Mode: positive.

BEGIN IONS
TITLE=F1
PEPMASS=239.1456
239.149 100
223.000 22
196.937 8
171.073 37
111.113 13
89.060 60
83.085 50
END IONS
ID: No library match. No confident formula. By mass alone: 89.060 C4H9O2+, 83.085 C6H11+. RT = 104 s

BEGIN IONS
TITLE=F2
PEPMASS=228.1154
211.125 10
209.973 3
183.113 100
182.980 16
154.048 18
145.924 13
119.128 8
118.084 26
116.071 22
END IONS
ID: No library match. No confident formula. RT = 93 s

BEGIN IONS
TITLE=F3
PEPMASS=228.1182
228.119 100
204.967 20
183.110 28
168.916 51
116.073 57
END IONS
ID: Best ion formula, uncertain: C9H19NNaO4+. This ion alone may not settle the call. Some main peaks are unassigned, so the spectrum may be mixed. RT = 99 s

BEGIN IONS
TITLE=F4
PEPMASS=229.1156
229.118 100 precursor
227.179 11
211.107 9 C10H15N2O3+ (H2O lost)
206.969 5
198.134 10
187.929 8
186.982 12
186.950 12
183.113 62 C9H15N2O2+ (CH2O2 lost)
160.983 3
141.959 12
118.083 5
97.964 11
86.098 11 C5H12N+
END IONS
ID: Ion C10H17N2O4+, likely [M+H]+ of C10H16N2O4; structure open. A better scan would help confirm this. RT = 87 s

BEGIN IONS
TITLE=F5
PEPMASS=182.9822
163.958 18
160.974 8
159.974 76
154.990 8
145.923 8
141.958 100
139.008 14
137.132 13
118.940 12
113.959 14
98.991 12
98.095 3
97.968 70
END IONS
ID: Reads as inorganic or metal-containing ion. RT = 97 s

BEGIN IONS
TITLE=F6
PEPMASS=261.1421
261.144 100 precursor
245.115 20 C10H17N2O5+ (CH4 lost)
198.111 11 C10H16NO3+ (CH5NO2 lost)
132.101 43 C6H14NO2+
98.020 23
END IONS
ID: [M+H]+ of C11H20N2O5; a weak lead is gamma-Glutamylleucine, CC(C)CC(NC(=O)CCC(N)C(=O)O)C(=O)O or something close to it. Likely class: Carboxylic acids and derivatives. A better scan would help confirm this. RT = 91 s.
Structure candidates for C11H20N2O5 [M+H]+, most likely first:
  59% gamma-Glutamylleucine, CC(C)CC(NC(=O)CCC(N)C(=O)O)C(=O)O
  7% gamma-Glu-Ile, CCC(C)C(NC(=O)CCC(N)C(=O)O)C(=O)O
  34% other

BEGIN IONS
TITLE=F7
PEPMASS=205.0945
205.097 20 precursor
189.072 12
188.125 5
188.070 100 C11H10NO2+ (NH3 lost)
159.091 3
147.060 4
146.060 17 C9H8NO+ (C2H5NO lost)
144.080 3
118.063 3
END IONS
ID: Likely Tryptophan, NC(Cc1c[nH]c2ccccc12)C(=O)O (C11H12N2O2, [M+H]+). RT = 84 s.
Structure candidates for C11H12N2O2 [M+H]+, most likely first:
  83% Tryptophan, NC(Cc1c[nH]c2ccccc12)C(=O)O
  17% other

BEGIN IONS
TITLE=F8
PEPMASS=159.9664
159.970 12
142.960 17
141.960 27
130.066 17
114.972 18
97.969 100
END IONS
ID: Reads as inorganic or metal-containing ion. A better scan would help confirm this. RT = 117 s

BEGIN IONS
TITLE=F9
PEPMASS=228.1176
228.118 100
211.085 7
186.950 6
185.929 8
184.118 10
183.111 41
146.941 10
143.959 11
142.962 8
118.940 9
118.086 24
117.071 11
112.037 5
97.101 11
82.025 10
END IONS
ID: Best ion formula, uncertain: C9H19NNaO4+. This ion alone may not settle the call. RT = 96 s

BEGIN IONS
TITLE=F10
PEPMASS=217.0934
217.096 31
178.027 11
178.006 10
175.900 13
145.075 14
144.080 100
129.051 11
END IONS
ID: Best ion formula, uncertain: C10H14N2NaO2+. A better scan would help confirm this. RT = 117 s

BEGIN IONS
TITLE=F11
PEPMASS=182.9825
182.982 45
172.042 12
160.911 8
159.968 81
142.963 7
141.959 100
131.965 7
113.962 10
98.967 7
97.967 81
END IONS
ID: Reads as inorganic or metal-containing ion. RT = 96 s

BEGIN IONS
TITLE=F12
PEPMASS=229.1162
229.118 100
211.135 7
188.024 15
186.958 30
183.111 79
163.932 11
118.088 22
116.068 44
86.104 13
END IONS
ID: Composition C10H17N2O4+; not identified further. A better scan would help confirm this. RT = 89 s

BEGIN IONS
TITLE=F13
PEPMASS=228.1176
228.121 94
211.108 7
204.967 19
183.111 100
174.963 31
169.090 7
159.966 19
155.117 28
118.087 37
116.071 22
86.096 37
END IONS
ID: Best ion formula, uncertain: C9H19NNaO4+. This ion alone may not settle the call. RT = 90 s

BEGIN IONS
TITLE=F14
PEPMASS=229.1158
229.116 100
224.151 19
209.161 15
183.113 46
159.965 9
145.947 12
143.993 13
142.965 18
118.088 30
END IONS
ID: Composition C10H17N2O4+; not identified further. A better scan would help confirm this. RT = 86 s

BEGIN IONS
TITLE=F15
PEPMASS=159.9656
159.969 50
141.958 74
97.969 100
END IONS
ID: Reads as inorganic or metal-containing ion. A better scan would help confirm this. RT = 119 s

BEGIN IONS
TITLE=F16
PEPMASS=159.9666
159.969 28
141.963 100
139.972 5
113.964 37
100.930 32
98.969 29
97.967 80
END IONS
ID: Reads as inorganic or metal-containing ion. A better scan would help confirm this. RT = 108 s

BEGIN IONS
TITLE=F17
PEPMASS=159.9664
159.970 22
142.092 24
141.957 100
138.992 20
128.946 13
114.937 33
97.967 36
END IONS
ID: Reads as inorganic or metal-containing ion. RT = 107 s

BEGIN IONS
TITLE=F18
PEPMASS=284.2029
284.202 21
267.093 11
265.250 11
253.164 8 C11H25O6+ (CH5N lost)
253.116 10
251.032 3
240.919 3
239.150 100 C10H23O6+ (C2H7N lost)
222.879 12
133.085 25 C6H13O3+
99.114 10
END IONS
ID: Best ion formula, uncertain: C12H30NO6+. A better scan would help confirm this. RT = 99 s.
Structure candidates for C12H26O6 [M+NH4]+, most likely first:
  39% 3,6,9,12,15-Pentaoxaheptadecan-1-ol, CCOCCOCCOCCOCCOCCO
  61% other

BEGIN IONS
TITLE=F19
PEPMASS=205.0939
205.096 45 precursor
189.067 7
188.125 24
188.069 100 C9H11NNaO2+ (NH3 lost)
187.224 8
174.109 5
146.056 16 C7H9NNaO+ (C2H5NO lost)
145.926 6
144.107 8
142.127 15
118.061 7 C6H9NNa+ (C3H5NO2 lost)
102.055 21 C4H8NO2+
END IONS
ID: Best ion formula, uncertain: C9H14N2NaO2+. This ion alone may not settle the call. RT = 87 s

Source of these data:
Instrument: maXis
Preparation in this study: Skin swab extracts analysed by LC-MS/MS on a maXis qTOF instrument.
Sample metadata: run type: pooled QC
Dataset: skin swabs
Keywords: skin swabs, lesions
